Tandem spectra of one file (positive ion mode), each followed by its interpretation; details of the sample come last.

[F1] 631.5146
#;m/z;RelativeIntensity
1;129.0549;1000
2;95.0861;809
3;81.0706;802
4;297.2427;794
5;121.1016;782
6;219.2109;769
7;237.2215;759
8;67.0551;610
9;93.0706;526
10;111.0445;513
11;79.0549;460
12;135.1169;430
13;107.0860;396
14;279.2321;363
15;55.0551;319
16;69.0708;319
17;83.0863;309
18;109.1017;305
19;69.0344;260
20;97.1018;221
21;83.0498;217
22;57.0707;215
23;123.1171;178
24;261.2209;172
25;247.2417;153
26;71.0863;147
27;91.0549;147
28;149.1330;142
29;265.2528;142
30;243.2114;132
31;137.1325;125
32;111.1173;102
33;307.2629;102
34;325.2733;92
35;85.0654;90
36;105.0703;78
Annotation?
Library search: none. No formula scored well. By mass alone: 129.0549 C6H9O3+, 121.1016 C9H13+, 95.0861 C7H11+. Collision energy 27.5.

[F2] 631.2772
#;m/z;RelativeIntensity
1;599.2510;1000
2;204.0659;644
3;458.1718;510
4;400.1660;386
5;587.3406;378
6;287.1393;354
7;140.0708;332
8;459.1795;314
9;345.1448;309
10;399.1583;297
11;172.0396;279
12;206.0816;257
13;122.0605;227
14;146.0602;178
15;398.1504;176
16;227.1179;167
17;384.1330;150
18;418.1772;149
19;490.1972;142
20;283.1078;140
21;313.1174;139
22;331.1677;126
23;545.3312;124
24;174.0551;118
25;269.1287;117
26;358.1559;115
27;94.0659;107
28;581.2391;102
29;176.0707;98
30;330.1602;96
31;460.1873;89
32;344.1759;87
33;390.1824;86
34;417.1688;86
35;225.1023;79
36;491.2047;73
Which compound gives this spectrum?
Tentatively C=CC1=C(C)C(=Cc2[nH]c(C3c4[nH]c(CC5NC(=O)C(C)=C5CCO)c(C)c4C(=O)C3C(=O)OC)c(CCC(=O)O)c2C)NC1=O or a related isomer (C34H38N4O8, [M+H]+). Class: Tetrapyrroles and derivatives. (p = 0.51). Collision energy 27.5.
Ranked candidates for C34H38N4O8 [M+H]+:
C=CC1=C(C)C(=Cc2[nH]c(C3c4[nH]c(CC5NC(=O)C(C)=C5CCO)c(C)c4C(=O)C3C(=O)OC)c(CCC(=O)O)c2C)NC1=O 0.38
C=CC1=C(C)C(c2[nH]c(C3c4[nH]c(Cc5[nH]c(C=O)c(C)c5CCO)c(C)c4C(=O)C3C(=O)OC)c(CCC(=O)O)c2C)NC1=O 0.06
not listed 0.56

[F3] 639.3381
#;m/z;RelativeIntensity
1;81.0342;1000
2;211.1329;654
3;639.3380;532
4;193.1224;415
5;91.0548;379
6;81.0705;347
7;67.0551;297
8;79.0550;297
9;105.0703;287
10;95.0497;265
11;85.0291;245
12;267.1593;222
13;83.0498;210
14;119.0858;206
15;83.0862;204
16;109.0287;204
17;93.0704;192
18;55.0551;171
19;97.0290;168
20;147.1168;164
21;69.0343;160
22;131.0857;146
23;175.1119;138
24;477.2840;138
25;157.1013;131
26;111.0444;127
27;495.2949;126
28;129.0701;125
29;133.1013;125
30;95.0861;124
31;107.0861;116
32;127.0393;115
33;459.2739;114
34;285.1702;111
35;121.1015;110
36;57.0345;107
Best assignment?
Ion formula probably C33H51O12+. (p = 0.81). Collision energy 27.5.

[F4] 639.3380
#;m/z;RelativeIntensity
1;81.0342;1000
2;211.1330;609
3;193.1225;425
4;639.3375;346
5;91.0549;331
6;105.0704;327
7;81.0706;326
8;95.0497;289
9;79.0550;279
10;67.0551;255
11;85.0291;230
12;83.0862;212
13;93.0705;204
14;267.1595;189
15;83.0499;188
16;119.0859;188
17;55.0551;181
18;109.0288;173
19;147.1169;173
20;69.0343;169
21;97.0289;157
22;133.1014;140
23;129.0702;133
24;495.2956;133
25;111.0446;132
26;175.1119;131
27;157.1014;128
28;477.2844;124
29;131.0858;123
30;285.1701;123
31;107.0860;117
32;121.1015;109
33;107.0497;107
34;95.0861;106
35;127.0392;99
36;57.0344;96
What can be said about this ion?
Fragments: 211.1330 C12H19O3+, 193.1225 C12H17O2+, 91.0549 C7H7+, 81.0342 C5H5O+. Ion formula probably C33H51O12+. (p = 0.81). Collision energy 27.5.

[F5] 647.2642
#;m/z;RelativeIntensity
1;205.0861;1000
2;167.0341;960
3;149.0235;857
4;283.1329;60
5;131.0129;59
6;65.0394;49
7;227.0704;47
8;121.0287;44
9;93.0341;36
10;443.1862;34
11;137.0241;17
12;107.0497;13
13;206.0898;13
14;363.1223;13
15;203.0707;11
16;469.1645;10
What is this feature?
Ion C40H39O8+, likely [M+H]+ of C40H38O8; structure open. (p = 0.71). Collision energy 27.5.
Ranked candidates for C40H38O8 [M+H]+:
CC(C)=CCc1c(O)ccc(C(=O)C2C(c3c(O)ccc(C(=O)C=Cc4ccc(O)cc4)c3O)C=C(C)CC2c2ccc(O)cc2)c1O 0.24
not listed 0.76

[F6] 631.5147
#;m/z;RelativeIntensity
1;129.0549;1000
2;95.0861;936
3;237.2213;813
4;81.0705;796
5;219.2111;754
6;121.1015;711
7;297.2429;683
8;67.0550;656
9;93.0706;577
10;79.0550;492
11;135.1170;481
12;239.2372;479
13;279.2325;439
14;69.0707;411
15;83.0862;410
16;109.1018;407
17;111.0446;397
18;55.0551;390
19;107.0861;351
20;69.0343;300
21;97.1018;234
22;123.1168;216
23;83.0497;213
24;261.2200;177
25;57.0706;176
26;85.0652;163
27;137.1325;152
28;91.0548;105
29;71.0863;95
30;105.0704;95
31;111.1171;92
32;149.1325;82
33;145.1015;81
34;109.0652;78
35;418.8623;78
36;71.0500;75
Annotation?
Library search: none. Ranked ion formulas (unconfirmed): C36H71O8+, score 0.47. By mass alone: 129.0549 C6H9O3+, 121.1015 C9H13+, 95.0861 C7H11+. Collision energy 27.5.

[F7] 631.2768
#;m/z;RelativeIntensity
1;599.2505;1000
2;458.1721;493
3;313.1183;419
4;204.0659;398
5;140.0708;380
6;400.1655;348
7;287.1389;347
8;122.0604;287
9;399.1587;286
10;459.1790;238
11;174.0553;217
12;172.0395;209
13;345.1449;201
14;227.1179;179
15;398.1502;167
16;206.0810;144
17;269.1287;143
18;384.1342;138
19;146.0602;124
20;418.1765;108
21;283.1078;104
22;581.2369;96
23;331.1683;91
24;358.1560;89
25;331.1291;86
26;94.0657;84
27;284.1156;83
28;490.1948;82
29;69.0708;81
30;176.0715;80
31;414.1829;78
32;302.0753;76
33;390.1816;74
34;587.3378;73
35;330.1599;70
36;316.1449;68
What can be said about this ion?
Assigned ions: 599.2505 C33H35N4O7+, 458.1721 C26H24N3O5+. Tentatively C=CC1=C(C)C(=Cc2[nH]c(C3c4[nH]c(CC5NC(=O)C(C)=C5CCO)c(C)c4C(=O)C3C(=O)OC)c(CCC(=O)O)c2C)NC1=O or a related isomer (C34H38N4O8, [M+H]+). (p = 0.51). Collision energy 27.5.
Ranked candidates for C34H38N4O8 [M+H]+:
C=CC1=C(C)C(=Cc2[nH]c(C3c4[nH]c(CC5NC(=O)C(C)=C5CCO)c(C)c4C(=O)C3C(=O)OC)c(CCC(=O)O)c2C)NC1=O 0.38
C=CC1=C(C)C(c2[nH]c(C3c4[nH]c(Cc5[nH]c(C=O)c(C)c5CCO)c(C)c4C(=O)C3C(=O)OC)c(CCC(=O)O)c2C)NC1=O 0.06
not listed 0.56

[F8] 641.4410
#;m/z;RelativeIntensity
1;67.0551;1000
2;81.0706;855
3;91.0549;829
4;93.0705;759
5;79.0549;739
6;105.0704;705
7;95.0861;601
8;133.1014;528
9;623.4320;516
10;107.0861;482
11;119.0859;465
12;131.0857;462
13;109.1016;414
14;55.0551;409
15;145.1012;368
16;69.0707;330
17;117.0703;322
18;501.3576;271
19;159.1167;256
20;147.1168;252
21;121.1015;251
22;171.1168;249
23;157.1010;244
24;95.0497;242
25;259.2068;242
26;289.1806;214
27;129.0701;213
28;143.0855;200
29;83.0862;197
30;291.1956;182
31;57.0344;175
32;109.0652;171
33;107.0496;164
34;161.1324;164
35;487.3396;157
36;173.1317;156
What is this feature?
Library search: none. No formula scored well. Losses from the precursor: H2O to 623.4320. By mass alone: 105.0704 C8H9+, 95.0861 C7H11+, 93.0705 C7H9+. Collision energy 27.5.

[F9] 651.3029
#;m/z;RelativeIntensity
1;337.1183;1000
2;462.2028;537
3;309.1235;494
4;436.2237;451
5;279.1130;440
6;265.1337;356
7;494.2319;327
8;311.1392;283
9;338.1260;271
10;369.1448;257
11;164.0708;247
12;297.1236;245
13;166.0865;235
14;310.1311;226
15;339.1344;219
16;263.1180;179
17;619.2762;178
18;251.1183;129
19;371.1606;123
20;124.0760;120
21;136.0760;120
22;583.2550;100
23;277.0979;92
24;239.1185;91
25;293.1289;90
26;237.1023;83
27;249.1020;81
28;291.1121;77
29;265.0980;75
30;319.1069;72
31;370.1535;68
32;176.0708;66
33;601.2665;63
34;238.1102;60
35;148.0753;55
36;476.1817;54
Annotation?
Ion C34H43N4O9+, likely [M+H]+ of C34H42N4O9; structure open. (p = 0.78). Collision energy 27.5.

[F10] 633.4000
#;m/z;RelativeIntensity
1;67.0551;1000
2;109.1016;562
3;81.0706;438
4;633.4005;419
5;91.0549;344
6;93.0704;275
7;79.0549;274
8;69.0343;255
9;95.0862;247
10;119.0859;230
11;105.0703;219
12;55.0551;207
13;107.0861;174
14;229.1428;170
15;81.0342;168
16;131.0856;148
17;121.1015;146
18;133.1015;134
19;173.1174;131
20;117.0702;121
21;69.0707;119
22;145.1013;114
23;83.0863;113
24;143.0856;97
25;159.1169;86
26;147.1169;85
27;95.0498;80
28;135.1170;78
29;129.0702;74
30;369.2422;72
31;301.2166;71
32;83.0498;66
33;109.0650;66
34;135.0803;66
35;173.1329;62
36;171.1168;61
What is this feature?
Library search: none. No formula scored well. By mass alone: 119.0859 C9H11+, 109.1016 C8H13+, 93.0704 C7H9+. Collision energy 27.5.

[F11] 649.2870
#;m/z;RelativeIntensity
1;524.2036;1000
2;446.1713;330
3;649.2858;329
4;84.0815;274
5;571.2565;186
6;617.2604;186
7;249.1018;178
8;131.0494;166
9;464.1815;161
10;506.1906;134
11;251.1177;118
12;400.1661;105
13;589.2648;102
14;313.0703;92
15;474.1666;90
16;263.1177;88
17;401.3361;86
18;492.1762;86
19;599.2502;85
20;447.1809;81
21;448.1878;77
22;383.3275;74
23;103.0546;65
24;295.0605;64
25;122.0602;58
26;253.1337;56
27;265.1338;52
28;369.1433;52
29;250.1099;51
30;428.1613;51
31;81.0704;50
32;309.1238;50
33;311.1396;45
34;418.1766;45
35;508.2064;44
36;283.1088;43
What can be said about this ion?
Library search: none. No formula scored well. Losses from the precursor: CH4O to 617.2604. By mass alone: 122.0602 C7H8NO+, 103.0546 C8H7+. Collision energy 27.5.

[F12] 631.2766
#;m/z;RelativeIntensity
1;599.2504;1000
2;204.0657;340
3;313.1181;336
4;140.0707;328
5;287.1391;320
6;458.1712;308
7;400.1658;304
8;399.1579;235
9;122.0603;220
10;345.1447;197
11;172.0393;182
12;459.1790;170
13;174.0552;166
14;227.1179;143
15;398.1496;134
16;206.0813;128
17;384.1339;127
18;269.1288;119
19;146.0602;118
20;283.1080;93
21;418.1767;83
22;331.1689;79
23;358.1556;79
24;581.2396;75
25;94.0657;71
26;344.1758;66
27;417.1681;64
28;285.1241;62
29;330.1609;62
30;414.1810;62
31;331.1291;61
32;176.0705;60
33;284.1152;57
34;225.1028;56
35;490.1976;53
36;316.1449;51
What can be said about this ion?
Tentatively C=CC1=C(C)C(=Cc2[nH]c(C3c4[nH]c(CC5NC(=O)C(C)=C5CCO)c(C)c4C(=O)C3C(=O)OC)c(CCC(=O)O)c2C)NC1=O or a related isomer (C34H38N4O8, [M+H]+). (p = 0.51). Collision energy 27.5.
Ranked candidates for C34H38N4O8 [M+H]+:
C=CC1=C(C)C(=Cc2[nH]c(C3c4[nH]c(CC5NC(=O)C(C)=C5CCO)c(C)c4C(=O)C3C(=O)OC)c(CCC(=O)O)c2C)NC1=O 0.38
C=CC1=C(C)C(c2[nH]c(C3c4[nH]c(Cc5[nH]c(C=O)c(C)c5CCO)c(C)c4C(=O)C3C(=O)OC)c(CCC(=O)O)c2C)NC1=O 0.06
not listed 0.56

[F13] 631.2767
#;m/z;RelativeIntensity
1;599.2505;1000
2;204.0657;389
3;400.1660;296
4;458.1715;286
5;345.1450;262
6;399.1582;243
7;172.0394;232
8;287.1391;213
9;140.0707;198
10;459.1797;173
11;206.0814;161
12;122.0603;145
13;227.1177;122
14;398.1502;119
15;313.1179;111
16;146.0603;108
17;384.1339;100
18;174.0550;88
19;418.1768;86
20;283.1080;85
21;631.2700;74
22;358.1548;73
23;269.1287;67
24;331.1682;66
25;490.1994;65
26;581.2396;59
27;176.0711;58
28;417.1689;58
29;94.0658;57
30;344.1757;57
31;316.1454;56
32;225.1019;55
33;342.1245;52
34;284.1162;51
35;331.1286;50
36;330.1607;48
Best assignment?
Assigned ions: 599.2505 C33H35N4O7+, 458.1715 C26H24N3O5+, 400.1660 C24H22N3O3+, 204.0657 C11H10NO3+. Tentatively C=CC1=C(C)C(=Cc2[nH]c(C3c4[nH]c(CC5NC(=O)C(C)=C5CCO)c(C)c4C(=O)C3C(=O)OC)c(CCC(=O)O)c2C)NC1=O or a related isomer (C34H38N4O8, [M+H]+). (p = 0.51). Collision energy 27.5.
Ranked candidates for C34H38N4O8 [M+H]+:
C=CC1=C(C)C(=Cc2[nH]c(C3c4[nH]c(CC5NC(=O)C(C)=C5CCO)c(C)c4C(=O)C3C(=O)OC)c(CCC(=O)O)c2C)NC1=O 0.38
C=CC1=C(C)C(c2[nH]c(C3c4[nH]c(Cc5[nH]c(C=O)c(C)c5CCO)c(C)c4C(=O)C3C(=O)OC)c(CCC(=O)O)c2C)NC1=O 0.06
not listed 0.56

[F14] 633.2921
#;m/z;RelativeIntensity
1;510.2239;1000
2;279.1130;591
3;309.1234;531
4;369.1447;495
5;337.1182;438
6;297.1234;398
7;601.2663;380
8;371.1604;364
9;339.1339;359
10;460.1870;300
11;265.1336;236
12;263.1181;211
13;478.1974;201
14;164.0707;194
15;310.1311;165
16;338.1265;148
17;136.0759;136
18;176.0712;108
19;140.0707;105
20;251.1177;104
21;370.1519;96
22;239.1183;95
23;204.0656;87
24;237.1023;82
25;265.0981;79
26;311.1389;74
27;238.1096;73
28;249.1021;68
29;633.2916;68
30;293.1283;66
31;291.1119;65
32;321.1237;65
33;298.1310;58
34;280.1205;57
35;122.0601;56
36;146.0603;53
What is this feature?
Tentatively C=CC1=C(C)C(Cc2[nH]c(C3c4[nH]c(CC5NC(=O)C(C)=C5CCO)c(C)c4C(=O)C3C(=O)OC)c(CCC(=O)O)c2C)NC1=O (C34H40N4O8, [M+H]+). (p = 0.58). Collision energy 27.5.
Ranked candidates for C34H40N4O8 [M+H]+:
C=CC1=C(C)C(Cc2[nH]c(C3c4[nH]c(CC5NC(=O)C(C)=C5CCO)c(C)c4C(=O)C3C(=O)OC)c(CCC(=O)O)c2C)NC1=O 0.58
not listed 0.42

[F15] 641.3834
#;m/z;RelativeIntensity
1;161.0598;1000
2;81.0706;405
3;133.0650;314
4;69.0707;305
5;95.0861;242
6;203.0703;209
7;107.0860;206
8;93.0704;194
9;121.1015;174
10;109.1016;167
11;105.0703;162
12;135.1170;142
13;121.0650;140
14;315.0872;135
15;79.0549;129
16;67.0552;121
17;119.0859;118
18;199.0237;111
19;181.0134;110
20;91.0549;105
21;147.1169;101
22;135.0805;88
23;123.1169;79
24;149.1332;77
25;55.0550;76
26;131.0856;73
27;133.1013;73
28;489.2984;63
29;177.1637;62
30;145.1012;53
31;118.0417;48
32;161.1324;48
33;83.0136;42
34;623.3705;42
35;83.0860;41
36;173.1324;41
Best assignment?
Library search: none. No formula scored well. By mass alone: 107.0860 C8H11+, 95.0861 C7H11+, 93.0704 C7H9+. Collision energy 27.5.

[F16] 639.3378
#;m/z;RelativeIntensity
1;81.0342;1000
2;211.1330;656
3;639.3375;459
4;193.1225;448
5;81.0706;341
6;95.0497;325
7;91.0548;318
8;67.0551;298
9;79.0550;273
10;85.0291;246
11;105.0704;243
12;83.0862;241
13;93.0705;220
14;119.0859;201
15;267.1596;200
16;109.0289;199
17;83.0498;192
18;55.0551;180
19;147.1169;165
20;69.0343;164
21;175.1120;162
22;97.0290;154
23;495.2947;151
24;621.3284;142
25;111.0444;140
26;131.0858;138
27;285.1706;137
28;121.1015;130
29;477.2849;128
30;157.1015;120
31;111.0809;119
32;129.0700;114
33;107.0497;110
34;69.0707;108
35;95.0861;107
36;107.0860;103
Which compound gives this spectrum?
Ion formula probably C33H51O12+. (p = 0.81). Collision energy 27.5.

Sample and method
Study organism: Rhynchosia volubilis
Acquired on: Q Exactive
Study: Reference metabolome of Rhynchosia volubilis, several tissues, redundant spectra removed
